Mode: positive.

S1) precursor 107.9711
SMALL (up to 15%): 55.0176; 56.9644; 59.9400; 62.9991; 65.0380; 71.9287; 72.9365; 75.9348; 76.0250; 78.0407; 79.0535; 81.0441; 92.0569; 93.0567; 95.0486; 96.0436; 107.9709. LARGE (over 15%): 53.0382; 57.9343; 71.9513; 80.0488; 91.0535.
Reads as nickel adduct ion (NiCH6O2+). This scan alone may not settle the call. tR 0.8 min.

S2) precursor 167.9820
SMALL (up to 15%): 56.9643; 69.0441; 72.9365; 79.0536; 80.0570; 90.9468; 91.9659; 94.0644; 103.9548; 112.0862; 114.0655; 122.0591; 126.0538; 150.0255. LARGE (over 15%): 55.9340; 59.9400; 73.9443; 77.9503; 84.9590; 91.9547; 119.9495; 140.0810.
No confident match or formula. tR 0.8 min.

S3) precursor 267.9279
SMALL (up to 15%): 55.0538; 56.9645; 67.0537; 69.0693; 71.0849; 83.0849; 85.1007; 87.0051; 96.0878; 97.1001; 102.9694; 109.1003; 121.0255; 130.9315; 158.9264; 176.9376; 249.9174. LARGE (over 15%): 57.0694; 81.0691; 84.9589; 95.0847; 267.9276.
Reads as inorganic or metal-containing ion. tR 0.8 min.

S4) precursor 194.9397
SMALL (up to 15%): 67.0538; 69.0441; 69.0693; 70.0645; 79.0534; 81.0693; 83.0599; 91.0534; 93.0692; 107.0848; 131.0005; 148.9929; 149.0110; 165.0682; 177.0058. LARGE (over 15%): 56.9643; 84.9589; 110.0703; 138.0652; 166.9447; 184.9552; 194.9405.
Neutral losses: CO to 166.9447. tR 0.8 min.

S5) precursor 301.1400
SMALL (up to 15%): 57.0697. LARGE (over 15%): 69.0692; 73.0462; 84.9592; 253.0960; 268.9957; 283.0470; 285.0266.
The ion is C16H22NaO4+. This ion alone may not settle the call. tR 1.0 min.

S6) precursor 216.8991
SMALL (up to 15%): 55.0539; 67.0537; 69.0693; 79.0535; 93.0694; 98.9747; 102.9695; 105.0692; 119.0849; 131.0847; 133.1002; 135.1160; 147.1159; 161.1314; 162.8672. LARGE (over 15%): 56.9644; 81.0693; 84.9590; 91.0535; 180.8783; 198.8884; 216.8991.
Neutral losses: H2O to 198.8884, 2 H2O to 180.8783. tR 1.1 min.

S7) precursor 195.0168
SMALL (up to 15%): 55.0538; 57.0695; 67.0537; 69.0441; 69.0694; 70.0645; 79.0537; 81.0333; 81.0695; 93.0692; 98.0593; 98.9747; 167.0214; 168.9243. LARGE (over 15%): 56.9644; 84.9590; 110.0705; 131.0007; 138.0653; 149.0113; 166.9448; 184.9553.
Neutral losses: CO to 167.0214, CH2O2 to 149.0113, CH2O2 + H2O to 131.0007. By mass alone: 69.0441 C3H5N2+. tR 1.2 min.

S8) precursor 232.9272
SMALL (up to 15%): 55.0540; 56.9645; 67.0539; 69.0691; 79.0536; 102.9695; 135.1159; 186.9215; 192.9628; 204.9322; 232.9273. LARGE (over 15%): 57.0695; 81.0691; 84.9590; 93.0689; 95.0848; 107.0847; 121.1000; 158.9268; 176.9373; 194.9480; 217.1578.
Neutral losses: CO to 204.9322, C2H2O3 to 158.9268. tR 1.2 min.

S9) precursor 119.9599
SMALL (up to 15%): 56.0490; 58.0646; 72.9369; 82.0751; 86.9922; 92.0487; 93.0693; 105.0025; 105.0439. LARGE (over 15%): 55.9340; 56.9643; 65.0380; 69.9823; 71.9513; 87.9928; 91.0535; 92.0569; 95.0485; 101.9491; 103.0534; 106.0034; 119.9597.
Neutral losses: H2O to 101.9491. tR 1.3 min.

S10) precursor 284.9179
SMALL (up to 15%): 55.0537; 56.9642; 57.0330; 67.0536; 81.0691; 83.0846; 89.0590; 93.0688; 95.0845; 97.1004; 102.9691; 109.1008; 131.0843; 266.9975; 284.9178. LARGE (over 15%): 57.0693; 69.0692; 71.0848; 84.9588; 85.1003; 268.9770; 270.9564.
By mass alone: 83.0846 C6H11+, 81.0691 C6H9+, 71.0848 C5H11+, 69.0692 C5H9+, 67.0536 C5H7+, 57.0693 C4H9+, 57.0330 C3H5O+, 55.0537 C4H7+. tR 1.3 min.

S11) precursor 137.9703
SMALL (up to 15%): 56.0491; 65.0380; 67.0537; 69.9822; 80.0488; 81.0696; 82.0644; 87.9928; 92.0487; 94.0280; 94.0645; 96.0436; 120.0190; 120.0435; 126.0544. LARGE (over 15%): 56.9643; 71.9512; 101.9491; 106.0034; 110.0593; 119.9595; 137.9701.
Neutral losses: H2O to 119.9595, 2 H2O to 101.9491. tR 1.3 min.

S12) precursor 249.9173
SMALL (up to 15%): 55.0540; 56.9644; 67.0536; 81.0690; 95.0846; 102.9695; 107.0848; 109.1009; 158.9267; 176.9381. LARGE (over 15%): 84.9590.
No annotation. tR 1.6 min.

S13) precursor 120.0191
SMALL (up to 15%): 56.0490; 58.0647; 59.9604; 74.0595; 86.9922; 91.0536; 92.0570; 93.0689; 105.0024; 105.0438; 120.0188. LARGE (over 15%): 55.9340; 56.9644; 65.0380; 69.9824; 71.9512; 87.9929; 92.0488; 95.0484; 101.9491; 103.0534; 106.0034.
Neutral losses: CH4O to 87.9929. By mass alone: 65.0380 C5H5+. tR 1.6 min.

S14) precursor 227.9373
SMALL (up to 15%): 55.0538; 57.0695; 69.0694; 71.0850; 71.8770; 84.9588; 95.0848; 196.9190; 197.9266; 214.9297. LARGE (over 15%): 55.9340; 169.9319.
Reads as inorganic or metal-containing ion. tR 1.7 min.

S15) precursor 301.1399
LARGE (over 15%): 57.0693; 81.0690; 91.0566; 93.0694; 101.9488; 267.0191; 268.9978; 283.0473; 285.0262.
The ion is C16H22NaO4+. This ion alone may not settle the call. tR 1.7 min.

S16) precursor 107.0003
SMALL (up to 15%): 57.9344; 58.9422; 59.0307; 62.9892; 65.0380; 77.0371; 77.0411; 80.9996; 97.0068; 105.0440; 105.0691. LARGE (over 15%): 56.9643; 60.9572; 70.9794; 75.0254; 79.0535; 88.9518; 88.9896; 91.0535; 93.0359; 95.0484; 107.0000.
Neutral losses: H2O to 88.9896, 2 H2O to 70.9794. tR 1.9 min.

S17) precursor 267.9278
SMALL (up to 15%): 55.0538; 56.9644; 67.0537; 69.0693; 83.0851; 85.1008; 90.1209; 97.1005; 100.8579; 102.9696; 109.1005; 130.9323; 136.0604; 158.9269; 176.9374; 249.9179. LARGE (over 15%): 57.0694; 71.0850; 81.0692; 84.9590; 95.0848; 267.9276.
Reads as inorganic or metal-containing ion. tR 1.9 min.

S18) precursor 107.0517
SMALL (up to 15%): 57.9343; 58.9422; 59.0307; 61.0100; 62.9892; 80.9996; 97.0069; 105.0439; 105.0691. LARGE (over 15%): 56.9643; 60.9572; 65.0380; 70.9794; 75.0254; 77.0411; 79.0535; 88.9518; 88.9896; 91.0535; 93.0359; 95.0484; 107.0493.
Ion formula probably C4H11OS+. The call may need more than this one scan. Some main peaks are unassigned, so the spectrum may be mixed. tR 2.2 min.

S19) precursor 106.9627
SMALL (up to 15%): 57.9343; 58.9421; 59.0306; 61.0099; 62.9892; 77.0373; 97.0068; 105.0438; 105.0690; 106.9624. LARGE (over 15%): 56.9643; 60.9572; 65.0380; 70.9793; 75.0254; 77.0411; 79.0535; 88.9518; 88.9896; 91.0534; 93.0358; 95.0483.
Neutral losses: H2O to 88.9518, CH2O2 to 60.9572. tR 2.3 min.

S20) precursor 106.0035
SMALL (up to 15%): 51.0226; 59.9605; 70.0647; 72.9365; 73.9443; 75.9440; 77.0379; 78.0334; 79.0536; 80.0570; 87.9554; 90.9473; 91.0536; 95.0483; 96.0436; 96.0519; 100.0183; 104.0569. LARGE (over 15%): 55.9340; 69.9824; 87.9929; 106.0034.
Neutral losses: H2O to 87.9929, 2 H2O to 69.9824, C2H6O to 59.9605. By mass alone: 51.0226 C4H3+. tR 2.3 min.

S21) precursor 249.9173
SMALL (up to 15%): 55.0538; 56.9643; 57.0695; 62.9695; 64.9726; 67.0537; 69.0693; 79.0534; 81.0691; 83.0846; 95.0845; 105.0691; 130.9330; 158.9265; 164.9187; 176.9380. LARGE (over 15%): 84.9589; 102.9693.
Unassigned. tR 2.4 min.

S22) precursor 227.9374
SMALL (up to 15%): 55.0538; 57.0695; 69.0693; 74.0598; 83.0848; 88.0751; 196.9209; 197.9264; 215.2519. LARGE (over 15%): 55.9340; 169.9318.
Reads as inorganic or metal-containing ion. tR 2.4 min.

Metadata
Acquired on: Orbitrap Fusion Lumos
Run type: blank
Method: C18 HSS T3, positive mode
Study: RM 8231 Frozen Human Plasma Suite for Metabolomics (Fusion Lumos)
